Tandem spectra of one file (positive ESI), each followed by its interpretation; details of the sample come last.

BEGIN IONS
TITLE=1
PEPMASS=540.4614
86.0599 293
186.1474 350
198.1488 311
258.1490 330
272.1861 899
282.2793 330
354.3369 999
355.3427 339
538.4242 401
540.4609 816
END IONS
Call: Small ions: 86.0599 C4H8NO+. RT = 659 s

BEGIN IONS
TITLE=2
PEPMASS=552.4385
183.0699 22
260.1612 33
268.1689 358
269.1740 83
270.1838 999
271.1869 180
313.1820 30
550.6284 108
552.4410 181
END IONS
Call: Ion formula probably C36H58NO3+. Estimated probability 0.65. RT = 662 s.
Peaks:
268.1689 C18H22NO+
270.1838 C18H24NO+
552.4410 C36H58NO3+ (precursor)

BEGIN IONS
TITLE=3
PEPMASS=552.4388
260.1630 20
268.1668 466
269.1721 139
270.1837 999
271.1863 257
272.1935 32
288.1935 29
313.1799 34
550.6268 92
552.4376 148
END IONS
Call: Ion formula probably C36H58NO3+. Estimated probability 0.65. RT = 663 s.
Peaks:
270.1837 C18H24NO+
552.4376 C36H58NO3+ (precursor)

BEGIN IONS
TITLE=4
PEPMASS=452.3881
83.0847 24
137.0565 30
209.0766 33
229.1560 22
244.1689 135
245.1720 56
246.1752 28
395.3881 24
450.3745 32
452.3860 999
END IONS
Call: Small ions: 83.0847 C6H11+. RT = 666 s

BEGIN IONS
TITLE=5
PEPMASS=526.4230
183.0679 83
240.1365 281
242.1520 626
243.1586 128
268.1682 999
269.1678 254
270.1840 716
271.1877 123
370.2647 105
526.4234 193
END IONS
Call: Ion formula probably C34H56NO3+. A better scan would help confirm this. Estimated probability 0.70. RT = 666 s.
Peaks:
240.1365 C16H18NO+
242.1520 C16H20NO+
268.1682 C18H22NO+
270.1840 C18H24NO+
526.4234 C34H56NO3+ (precursor)

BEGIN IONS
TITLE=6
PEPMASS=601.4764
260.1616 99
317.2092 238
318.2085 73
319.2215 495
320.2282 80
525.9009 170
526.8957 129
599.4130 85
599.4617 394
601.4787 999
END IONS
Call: Ion formula probably C36H66NaO5+. A better scan would help confirm this. RT = 666 s

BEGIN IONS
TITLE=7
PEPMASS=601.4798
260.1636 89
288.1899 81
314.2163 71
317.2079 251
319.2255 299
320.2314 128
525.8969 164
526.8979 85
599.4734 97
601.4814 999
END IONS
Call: Ion formula probably C38H65O5+. A better scan would help confirm this. RT = 667 s

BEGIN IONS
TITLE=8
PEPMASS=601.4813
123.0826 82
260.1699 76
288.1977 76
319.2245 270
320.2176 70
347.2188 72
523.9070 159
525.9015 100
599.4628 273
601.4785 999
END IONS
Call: Ion formula probably C38H65O5+. RT = 669 s

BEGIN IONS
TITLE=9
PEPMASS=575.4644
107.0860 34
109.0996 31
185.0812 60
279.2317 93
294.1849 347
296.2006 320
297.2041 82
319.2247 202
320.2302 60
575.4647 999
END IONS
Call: Small ions: 107.0860 C8H11+. RT = 672 s

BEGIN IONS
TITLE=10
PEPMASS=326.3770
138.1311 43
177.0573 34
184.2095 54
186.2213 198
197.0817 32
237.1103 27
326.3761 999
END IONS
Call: [M]+ of C22H48N; a weak lead is Didecyl-dimethylammonium, CCCCCCCCCC[N+](C)(C)CCCCCCCCCC or something close to it. Estimated probability 0.62. RT = 672 s.
Peaks:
186.2213 C12H28N+
326.3761 C22H48N+ (precursor)
Possible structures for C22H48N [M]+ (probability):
0.62 Didecyl-dimethylammonium, CCCCCCCCCC[N+](C)(C)CCCCCCCCCC
0.04 decyl-dimethyl-(8-methylnonyl)azanium, CCCCCCCCCC[N+](C)(C)CCCCCCCC(C)C
0.34 something else

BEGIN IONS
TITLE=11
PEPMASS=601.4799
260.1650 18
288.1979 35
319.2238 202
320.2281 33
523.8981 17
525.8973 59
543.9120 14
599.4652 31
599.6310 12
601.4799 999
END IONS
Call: Ion formula probably C38H65O5+. A better scan would help confirm this. RT = 674 s

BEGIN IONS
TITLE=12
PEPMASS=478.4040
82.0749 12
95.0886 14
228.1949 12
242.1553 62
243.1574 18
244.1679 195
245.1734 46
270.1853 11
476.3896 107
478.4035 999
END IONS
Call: Formula candidates: C30H56NOS+ (score 0.11, explains 50%). RT = 674 s

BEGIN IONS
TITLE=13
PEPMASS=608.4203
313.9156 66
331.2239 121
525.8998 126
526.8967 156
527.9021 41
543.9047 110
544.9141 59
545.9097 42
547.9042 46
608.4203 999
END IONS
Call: Ion formula probably C36H60NNaO3P+. This ion alone may not settle the call. RT = 676 s

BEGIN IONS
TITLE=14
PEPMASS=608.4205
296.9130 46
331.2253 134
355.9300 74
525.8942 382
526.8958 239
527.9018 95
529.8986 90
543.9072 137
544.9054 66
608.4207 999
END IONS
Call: Ion formula probably C36H60NNaO3P+. This ion alone may not settle the call. RT = 677 s

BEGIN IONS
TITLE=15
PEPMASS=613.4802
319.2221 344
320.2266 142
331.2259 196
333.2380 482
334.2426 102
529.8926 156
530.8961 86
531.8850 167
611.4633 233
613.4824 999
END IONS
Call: Ion formula probably C39H65O5+. A better scan would help confirm this. RT = 679 s

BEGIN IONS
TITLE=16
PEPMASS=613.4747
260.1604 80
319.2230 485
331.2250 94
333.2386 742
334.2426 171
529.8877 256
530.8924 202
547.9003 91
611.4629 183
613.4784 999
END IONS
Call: Ion formula probably C37H66NaO5+. A better scan would help confirm this. Estimated probability 0.61. RT = 681 s.
Peaks:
319.2230 C18H32NaO3+
333.2386 C19H34NaO3+
613.4784 C37H66NaO5+ (precursor)

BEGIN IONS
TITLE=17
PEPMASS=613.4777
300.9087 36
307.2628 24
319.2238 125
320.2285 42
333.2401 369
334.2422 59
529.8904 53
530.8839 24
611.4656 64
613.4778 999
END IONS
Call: Ion formula probably C39H65O5+. A better scan would help confirm this. Estimated probability 0.72. RT = 682 s.
Peaks:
307.2628 C20H35O2+
333.2401 C21H33O3+
613.4778 C39H65O5+ (precursor)

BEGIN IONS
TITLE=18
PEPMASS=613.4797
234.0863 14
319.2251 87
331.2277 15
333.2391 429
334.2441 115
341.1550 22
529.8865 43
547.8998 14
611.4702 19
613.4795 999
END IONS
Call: Ion formula probably C39H65O5+. A better scan would help confirm this. RT = 683 s

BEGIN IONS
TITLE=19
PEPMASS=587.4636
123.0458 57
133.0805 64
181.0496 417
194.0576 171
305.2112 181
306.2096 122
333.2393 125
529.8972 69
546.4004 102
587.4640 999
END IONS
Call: Ion formula probably C37H63O5+. A better scan would help confirm this. RT = 684 s

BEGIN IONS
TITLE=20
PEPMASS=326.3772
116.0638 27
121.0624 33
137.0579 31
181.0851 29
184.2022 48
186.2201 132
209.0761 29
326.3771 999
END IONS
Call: [M]+ of C22H48N; a weak lead is Didecyl-dimethylammonium, CCCCCCCCCC[N+](C)(C)CCCCCCCCCC or something close to it. RT = 684 s

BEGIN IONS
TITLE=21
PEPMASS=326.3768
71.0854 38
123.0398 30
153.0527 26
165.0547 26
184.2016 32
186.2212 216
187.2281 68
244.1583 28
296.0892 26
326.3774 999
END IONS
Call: [M]+ of C22H48N; a weak lead is Didecyl-dimethylammonium, CCCCCCCCCC[N+](C)(C)CCCCCCCCCC or something close to it. RT = 685 s

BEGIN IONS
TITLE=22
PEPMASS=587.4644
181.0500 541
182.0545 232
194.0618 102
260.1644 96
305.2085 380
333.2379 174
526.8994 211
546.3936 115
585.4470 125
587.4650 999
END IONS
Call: Ion formula probably C37H63O5+. A better scan would help confirm this. RT = 686 s

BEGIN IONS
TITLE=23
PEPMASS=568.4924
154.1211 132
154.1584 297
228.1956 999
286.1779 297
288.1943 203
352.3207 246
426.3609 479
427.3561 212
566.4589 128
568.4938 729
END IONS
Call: Ion formula probably C34H66NO5+. Estimated probability 0.54. RT = 686 s.
Peaks:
154.1584 C10H20N+
228.1956 C13H26NO2+
288.1943 C18H26NO2+
352.3207 C22H42NO2+
568.4938 C34H66NO5+ (precursor)

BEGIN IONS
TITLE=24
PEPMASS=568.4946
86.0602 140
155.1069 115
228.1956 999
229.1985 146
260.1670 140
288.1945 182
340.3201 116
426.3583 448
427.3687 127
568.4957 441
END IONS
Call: Small ions: 155.1069 C9H15O2+, 86.0602 C4H8NO+. Formula candidates: C34H66NO5+ (score 0.17, explains 46%). RT = 688 s

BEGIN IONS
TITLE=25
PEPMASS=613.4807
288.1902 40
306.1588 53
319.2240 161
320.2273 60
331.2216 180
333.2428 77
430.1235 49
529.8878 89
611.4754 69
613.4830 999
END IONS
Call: Ion formula probably C39H65O5+. A better scan would help confirm this. RT = 690 s

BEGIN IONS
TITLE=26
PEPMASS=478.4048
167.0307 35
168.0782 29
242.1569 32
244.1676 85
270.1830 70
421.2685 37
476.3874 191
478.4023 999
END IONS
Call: Formula candidates: C33H52NO+ (score 0.20, explains 58%). RT = 698 s

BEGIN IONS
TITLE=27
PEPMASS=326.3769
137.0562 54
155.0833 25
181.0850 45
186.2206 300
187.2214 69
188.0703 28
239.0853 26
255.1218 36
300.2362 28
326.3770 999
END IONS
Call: Likely formula C22H48N ([M]+, ion C22H48N+). A better scan would help confirm this. Estimated probability 0.80. RT = 703 s.
Peaks:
186.2206 C12H28N+
326.3770 C22H48N+ (precursor)
Possible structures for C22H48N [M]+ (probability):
0.30 Didecyl-dimethylammonium, CCCCCCCCCC[N+](C)(C)CCCCCCCCCC
0.05 decyl-dimethyl-(8-methylnonyl)azanium, CCCCCCCCCC[N+](C)(C)CCCCCCCC(C)C
0.65 something else

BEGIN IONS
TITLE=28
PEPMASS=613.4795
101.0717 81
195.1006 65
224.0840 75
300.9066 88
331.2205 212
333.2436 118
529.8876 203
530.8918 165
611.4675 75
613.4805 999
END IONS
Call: Unassigned. RT = 705 s

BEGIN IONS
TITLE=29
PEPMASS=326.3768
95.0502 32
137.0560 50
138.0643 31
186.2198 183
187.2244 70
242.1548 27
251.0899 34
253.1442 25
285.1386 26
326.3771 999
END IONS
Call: Ion formula C22H48N+; adduct and structure open. A better scan would help confirm this. RT = 706 s

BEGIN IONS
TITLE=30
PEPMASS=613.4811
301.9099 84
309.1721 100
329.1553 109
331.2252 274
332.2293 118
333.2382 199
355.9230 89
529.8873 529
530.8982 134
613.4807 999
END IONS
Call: Ion formula probably C39H65O5+. RT = 709 s

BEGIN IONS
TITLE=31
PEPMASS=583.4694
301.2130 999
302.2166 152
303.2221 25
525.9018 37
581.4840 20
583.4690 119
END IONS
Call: Ion formula probably C36H64NaO4+. A better scan would help confirm this. Estimated probability 0.70. RT = 711 s.
Peaks:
301.2130 C18H30NaO2+
583.4690 C36H64NaO4+ (precursor)

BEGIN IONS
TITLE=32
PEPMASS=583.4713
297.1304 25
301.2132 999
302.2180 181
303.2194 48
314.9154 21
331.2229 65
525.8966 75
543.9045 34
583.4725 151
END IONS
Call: Ion formula probably C36H64NaO4+. A better scan would help confirm this. Estimated probability 0.68. RT = 713 s.
Peaks:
301.2132 C18H30NaO2+
331.2229 C19H32NaO3+
583.4725 C36H64NaO4+ (precursor)

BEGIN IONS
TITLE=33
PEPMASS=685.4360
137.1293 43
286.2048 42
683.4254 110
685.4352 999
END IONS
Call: Ion formula C42H63NaO4P+; adduct and structure open. This ion alone may not settle the call. RT = 717 s

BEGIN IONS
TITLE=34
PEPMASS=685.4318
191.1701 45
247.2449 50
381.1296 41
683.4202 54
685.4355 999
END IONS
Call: Ion formula C42H63NaO4P+; adduct and structure open. This ion alone may not settle the call. RT = 718 s

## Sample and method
Sample origin: Pseudomonas aeruginosa
Instrument: impact
Porcine gastric mucin % w/v: 0.5
Medium: Soothill artificial sputum medium
Setting: static 24-well plate, 37 C
Strain: PAO1
Time: 72 h
Data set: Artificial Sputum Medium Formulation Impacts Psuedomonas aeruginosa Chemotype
